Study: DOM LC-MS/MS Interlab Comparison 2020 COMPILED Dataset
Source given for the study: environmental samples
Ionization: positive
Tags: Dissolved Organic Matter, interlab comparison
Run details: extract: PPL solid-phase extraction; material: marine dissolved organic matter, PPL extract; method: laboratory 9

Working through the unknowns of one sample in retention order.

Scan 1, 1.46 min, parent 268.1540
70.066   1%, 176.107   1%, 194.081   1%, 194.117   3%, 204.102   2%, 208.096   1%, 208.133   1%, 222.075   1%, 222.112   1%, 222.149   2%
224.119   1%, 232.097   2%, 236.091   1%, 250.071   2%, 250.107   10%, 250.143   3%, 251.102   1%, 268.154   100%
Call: Composition C14H22NO4+; not identified further.

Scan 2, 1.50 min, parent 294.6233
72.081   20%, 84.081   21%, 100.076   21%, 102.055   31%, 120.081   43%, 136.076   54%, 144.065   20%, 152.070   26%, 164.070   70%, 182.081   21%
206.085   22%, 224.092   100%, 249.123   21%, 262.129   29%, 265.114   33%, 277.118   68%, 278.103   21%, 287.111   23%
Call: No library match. No confident formula. By mass alone: 84.081 C5H10N+.

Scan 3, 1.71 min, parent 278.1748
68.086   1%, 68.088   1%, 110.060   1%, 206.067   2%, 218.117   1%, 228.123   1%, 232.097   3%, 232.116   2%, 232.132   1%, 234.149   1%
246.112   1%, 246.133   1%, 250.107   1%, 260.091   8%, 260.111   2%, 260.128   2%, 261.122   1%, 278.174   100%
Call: Best ion formula, uncertain: C16H24NO3+. This spectrum alone may not be enough to confirm it.

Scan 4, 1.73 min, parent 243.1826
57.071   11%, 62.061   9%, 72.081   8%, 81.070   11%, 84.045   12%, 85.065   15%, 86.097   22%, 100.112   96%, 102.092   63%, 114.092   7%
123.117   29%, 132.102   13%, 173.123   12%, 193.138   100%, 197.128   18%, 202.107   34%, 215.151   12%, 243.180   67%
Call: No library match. No confident formula. Precursor loses C2H4 to 215.151. By mass alone: 132.102 C6H14NO2+, 123.117 C9H15+, 114.092 C6H12NO+, 102.092 C5H12NO+, 100.112 C6H14N+, 86.097 C5H12N+, 84.045 C4H6NO+, 81.070 C6H9+.

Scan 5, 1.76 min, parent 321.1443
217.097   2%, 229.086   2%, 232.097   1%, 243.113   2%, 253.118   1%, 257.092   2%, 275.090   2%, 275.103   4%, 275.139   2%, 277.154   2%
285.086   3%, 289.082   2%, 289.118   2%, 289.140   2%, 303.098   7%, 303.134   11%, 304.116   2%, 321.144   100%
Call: Ion C16H21N2O5+, likely [M+H]+ of C16H20N2O5; structure open.
Fragment ions: m/z 321.144 C16H21N2O5+ precursor; m/z 303.134 C16H19N2O4+; m/z 275.139 C15H19N2O3+; m/z 275.103 C14H15N2O4+; m/z 257.092 C14H13N2O3+; m/z 243.113 C14H15N2O2+; m/z 232.097 C13H14NO3+; m/z 229.086 C14H13O3+; m/z 217.097 C12H13N2O2+

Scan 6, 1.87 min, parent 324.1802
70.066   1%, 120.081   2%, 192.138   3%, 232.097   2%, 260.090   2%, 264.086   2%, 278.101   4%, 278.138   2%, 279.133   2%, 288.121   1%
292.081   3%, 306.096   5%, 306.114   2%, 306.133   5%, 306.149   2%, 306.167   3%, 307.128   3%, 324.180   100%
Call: Best ion formula, uncertain: C17H26NO5+. This ion alone may not settle the call.

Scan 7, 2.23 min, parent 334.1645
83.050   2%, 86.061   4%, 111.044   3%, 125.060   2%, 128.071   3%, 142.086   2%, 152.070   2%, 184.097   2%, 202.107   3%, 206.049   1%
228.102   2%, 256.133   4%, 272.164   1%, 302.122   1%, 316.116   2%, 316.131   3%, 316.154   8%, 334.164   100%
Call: Composition C18H24NO5+; not identified further.
Fragment ions: m/z 334.164 C18H24NO5+ precursor; m/z 316.131 C18H20O5+•; m/z 256.133 C16H18NO2+; m/z 228.102 C14H14NO2+; m/z 202.107 C9H16NO4+; m/z 184.097 C9H14NO3+; m/z 152.070 C8H10NO2+; m/z 142.086 C7H12NO2+; m/z 128.071 C6H10NO2+; m/z 125.060 C7H9O2+; m/z 111.044 C6H7O2+; m/z 86.061 C4H8NO+; m/z 83.050 C5H7O+

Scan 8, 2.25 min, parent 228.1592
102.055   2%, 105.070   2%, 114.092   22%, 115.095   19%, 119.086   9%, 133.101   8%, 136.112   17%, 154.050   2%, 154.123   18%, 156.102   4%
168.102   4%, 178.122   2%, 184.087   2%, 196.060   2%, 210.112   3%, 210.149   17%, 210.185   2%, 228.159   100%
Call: Ion C12H22NO3+, likely [M+H]+ of C12H21NO3; structure open.
Fragment ions: m/z 228.159 C12H22NO3+ precursor; m/z 210.149 C12H20NO2+; m/z 178.122 C11H16NO+; m/z 168.102 C9H14NO2+; m/z 156.102 C8H14NO2+; m/z 154.123 C9H16NO+; m/z 136.112 C9H14N+; m/z 133.101 C10H13+; m/z 119.086 C9H11+; m/z 114.092 C6H12NO+; m/z 105.070 C8H9+; m/z 102.055 C4H8NO2+
